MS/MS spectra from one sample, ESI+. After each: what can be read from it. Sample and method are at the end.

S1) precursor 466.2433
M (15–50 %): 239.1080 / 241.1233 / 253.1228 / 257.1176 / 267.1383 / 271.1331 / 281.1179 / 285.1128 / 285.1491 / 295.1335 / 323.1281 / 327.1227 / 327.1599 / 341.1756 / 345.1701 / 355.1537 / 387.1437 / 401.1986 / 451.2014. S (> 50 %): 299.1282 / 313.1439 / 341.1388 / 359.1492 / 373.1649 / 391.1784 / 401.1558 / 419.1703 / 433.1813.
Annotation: Ion formula C24H36NO8+; adduct and structure open. Some main peaks are unassigned, so the spectrum may be mixed. It comes off at 8.4 min.

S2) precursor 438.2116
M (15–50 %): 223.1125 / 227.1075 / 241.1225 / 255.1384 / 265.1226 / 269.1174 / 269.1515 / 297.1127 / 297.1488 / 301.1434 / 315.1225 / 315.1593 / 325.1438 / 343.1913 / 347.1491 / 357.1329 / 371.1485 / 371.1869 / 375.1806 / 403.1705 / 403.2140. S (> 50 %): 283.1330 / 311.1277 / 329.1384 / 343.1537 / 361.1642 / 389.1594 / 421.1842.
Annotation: Likely formula C22H28O8 ([M+NH4]+, ion C22H32NO8+). It comes off at 8.4 min.

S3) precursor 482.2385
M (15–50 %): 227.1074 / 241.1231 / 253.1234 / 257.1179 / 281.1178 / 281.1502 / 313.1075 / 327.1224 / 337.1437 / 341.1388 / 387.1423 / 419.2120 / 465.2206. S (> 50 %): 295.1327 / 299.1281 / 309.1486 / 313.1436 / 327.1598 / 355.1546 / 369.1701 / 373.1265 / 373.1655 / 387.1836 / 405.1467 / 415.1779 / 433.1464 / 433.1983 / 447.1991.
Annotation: Ion formula C24H36NO9+; adduct and structure open. It comes off at 8.4 min.

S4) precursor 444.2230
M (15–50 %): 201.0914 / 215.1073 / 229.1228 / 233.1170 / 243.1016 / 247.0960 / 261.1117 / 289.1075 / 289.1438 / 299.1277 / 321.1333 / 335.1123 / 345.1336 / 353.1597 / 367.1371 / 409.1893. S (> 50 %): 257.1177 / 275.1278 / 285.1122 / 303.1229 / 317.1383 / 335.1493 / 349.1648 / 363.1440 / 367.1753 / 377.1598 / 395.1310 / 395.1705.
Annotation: Likely formula C21H30O9 ([M+NH4]+, ion C21H34NO9+). It comes off at 8.4 min.

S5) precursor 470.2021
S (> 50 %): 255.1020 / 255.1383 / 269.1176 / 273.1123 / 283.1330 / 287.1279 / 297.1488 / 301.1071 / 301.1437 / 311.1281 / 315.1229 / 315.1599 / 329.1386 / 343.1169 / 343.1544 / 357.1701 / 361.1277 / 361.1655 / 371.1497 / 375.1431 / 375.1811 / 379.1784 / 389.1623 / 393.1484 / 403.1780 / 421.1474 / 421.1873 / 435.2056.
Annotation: Likely formula C22H28O10 ([M+NH4]+, ion C22H32NO10+). It comes off at 8.4 min.
Fragment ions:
- 389.1623 C21H25O7+ loss of CH7NO3
- 375.1811 C21H27O6+ loss of CH5NO4
- 371.1497 C21H23O6+ loss of CH9NO4
- 361.1655 C20H25O6+
- 357.1701 C21H25O5+
- 343.1544 C20H23O5+
- 329.1386 C19H21O5+
- 315.1599 C19H23O4+
- 311.1281 C19H19O4+
- 301.1437 C18H21O4+
- 297.1488 C19H21O3+
- 287.1279 C17H19O4+
- 273.1123 C16H17O4+
- 255.1383 C17H19O2+
- 255.1020 C16H15O3+

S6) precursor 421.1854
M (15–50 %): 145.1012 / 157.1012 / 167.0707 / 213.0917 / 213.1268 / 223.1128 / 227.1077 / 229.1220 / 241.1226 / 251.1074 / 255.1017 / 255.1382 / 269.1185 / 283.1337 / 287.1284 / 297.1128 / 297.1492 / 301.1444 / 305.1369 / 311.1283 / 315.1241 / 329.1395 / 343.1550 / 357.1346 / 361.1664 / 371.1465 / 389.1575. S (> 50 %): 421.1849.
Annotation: Likely formula C22H28O8 ([M+H]+, ion C22H29O8+). It comes off at 8.4 min.
Fragment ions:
- 421.1849 C22H29O8+ precursor
- 361.1664 C20H25O6+ loss of C2H4O2
- 357.1346 C20H21O6+ loss of C2H8O2
- 343.1550 C20H23O5+ loss of C2H6O3
- 329.1395 C19H21O5+ loss of C3H8O3
- 315.1241 C18H19O5+
- 311.1283 C19H19O4+
- 301.1444 C18H21O4+
- 297.1492 C19H21O3+
- 287.1284 C17H19O4+
- 283.1337 C18H19O3+
- 269.1185 C17H17O3+
- 255.1382 C17H19O2+
- 255.1017 C16H15O3+
- 241.1226 C16H17O2+
- 227.1077 C15H15O2+
- 223.1128 C16H15O+
- 213.0917 C14H13O2+
- 167.0707 C9H11O3+
- 157.1012 C12H13+
- 145.1012 C11H13+

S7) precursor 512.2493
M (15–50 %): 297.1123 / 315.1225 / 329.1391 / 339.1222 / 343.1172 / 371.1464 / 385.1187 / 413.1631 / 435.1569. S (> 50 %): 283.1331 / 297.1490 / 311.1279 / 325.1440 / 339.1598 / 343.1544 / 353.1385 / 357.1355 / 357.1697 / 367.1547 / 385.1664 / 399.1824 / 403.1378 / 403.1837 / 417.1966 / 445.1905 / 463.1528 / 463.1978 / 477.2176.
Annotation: Likely formula C25H34O10 ([M+NH4]+, ion C25H38NO10+). Some main peaks are unassigned, so the spectrum may be mixed. It comes off at 8.4 min.

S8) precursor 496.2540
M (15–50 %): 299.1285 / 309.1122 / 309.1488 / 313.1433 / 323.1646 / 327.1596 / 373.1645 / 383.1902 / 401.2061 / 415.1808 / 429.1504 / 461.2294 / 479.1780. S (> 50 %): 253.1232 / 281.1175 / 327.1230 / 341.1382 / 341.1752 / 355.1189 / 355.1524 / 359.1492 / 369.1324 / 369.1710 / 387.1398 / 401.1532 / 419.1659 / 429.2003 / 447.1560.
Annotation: Ion formula probably C25H38NO9+. A better scan would help confirm this. Some main peaks are unassigned, so the spectrum may be mixed. It comes off at 8.4 min.

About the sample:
Source given for the study: environmental samples
Acquired on: Q Exactive
Preparation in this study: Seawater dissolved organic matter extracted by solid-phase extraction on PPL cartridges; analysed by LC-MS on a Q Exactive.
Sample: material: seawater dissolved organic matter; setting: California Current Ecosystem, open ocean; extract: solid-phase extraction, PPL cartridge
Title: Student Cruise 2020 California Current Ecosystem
